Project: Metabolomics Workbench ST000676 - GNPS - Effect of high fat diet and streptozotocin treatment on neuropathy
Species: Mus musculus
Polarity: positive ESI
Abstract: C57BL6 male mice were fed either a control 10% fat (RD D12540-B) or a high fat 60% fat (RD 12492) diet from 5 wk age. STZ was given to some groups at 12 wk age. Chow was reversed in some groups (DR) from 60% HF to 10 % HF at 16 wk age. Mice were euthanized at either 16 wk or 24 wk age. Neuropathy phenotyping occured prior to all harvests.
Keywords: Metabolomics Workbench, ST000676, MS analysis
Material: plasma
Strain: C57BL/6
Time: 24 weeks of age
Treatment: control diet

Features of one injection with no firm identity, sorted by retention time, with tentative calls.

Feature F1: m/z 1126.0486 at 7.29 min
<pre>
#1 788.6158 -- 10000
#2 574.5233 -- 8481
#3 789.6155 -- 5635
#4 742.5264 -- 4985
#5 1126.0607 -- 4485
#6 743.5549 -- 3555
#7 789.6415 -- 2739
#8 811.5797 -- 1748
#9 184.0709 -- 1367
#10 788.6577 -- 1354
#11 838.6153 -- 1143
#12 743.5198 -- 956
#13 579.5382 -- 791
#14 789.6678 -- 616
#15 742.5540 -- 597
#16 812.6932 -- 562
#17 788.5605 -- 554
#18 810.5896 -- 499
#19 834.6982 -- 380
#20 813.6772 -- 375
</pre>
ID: Tentative composition C70H138N2NaO6+. Another ion of the same compound would help confirm this. Some main peaks are unassigned, so the spectrum may be mixed.

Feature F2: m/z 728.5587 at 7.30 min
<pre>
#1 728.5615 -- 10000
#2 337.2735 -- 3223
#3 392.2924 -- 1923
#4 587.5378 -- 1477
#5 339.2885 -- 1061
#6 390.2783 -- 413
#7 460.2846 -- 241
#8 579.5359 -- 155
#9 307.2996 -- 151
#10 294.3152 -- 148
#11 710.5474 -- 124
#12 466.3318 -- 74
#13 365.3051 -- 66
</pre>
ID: Tentatively the lipid PE O-36:3 (C41H78NO7P, [M+H]+).
Peaks:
  m/z 294.3152 C20H40N+
  m/z 307.2996 C21H39O+
  m/z 337.2735 C21H37O3+
  m/z 339.2885 C21H39O3+
  m/z 460.2846 C23H43NO6P+
  m/z 579.5359 C37H71O4+
  m/z 587.5378 C39H71O3+
  m/z 728.5615 C41H79NO7P+ (precursor)

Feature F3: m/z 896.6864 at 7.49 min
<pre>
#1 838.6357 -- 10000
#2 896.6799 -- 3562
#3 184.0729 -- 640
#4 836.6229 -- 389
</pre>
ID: Tentative composition C49H95NNaO11+. Another ion of the same compound would help confirm this.

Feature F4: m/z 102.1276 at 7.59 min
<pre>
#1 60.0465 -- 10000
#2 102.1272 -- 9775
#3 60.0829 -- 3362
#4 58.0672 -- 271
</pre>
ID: Tentative composition C6H16N+. Some main peaks are unassigned, so the spectrum may be mixed.

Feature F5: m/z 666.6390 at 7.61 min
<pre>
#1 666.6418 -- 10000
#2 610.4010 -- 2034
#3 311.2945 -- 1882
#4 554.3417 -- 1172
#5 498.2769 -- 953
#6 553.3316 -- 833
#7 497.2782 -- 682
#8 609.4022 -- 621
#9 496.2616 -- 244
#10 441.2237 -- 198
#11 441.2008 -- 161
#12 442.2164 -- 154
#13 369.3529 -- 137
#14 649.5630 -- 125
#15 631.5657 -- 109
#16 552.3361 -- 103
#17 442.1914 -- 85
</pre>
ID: Tentative composition C42H84NO4+.

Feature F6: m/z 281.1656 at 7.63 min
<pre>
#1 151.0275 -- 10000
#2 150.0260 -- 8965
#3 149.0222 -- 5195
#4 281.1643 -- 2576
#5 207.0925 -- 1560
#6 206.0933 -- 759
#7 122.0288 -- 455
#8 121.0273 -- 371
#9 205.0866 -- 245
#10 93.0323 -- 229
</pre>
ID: Tentative composition C16H23O4+. What was isolated is the M+2 isotope of that ion.

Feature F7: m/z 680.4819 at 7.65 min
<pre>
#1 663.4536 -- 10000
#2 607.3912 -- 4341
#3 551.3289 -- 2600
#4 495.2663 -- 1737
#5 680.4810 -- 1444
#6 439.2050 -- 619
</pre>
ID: [M+NH4]+ of C42H63O4P; best candidate, uncertain: Tris(2,4-di-tert-butylphenyl)phosphate, CC(C)(C)c1ccc(OP(=O)(Oc2ccc(C(C)(C)C)cc2C(C)(C)C)Oc2ccc(C(C)(C)C)cc2C(C)(C)C)c(C(C)(C)C)c1. Class: Organic phosphoric acids and derivatives.
Possible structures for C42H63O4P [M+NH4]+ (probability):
  Tris(2,4-di-tert-butylphenyl)phosphate, CC(C)(C)c1ccc(OP(=O)(Oc2ccc(C(C)(C)C)cc2C(C)(C)C)Oc2ccc(C(C)(C)C)cc2C(C)(C)C)c(C(C)(C)C)c1: 61%
  tris(3,5-ditert-butylphenyl) phosphate, CC(C)(C)c1cc(OP(=O)(Oc2cc(C(C)(C)C)cc(C(C)(C)C)c2)Oc2cc(C(C)(C)C)cc(C(C)(C)C)c2)cc(C(C)(C)C)c1: 4%
  none of these: 35%
Peaks:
  m/z 439.2050 C26H32O4P+
  m/z 495.2663 C30H40O4P+
  m/z 551.3289 C34H48O4P+
  m/z 607.3912 C38H56O4P+ loss of C4H11N
  m/z 663.4536 C42H64O4P+ loss of NH3
  m/z 680.4810 C42H67NO4P+ (precursor)

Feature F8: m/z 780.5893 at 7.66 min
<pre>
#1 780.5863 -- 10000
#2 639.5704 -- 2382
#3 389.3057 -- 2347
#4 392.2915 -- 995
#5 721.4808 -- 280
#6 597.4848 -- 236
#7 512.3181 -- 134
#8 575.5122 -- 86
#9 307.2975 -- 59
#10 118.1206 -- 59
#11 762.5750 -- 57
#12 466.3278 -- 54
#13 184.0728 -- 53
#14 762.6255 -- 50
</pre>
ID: Tentatively the lipid PE O-40:5 (C45H82NO7P, [M+H]+).
Peaks:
  m/z 389.3057 C25H41O3+
  m/z 392.2915 C20H43NO4P+
  m/z 639.5704 C43H75O3+
  m/z 780.5863 C45H83NO7P+ (precursor)
